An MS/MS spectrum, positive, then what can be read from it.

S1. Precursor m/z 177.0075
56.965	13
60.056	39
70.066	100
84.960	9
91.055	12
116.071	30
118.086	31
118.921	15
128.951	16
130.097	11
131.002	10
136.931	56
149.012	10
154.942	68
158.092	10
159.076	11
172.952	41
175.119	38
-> Reads as inorganic or metal-containing ion. A better scan would help confirm this. (p = 0.77). tR 0.4 min.

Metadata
Organism or sample type: Mus musculus
Instrument: Q Exactive
Latitude and longitude as deposited: 35.19 N, 97.44 W
Material: heart slices
Method: C8 column, positive mode, Q Exactive
Extract: methanol-water (1:1)
Project: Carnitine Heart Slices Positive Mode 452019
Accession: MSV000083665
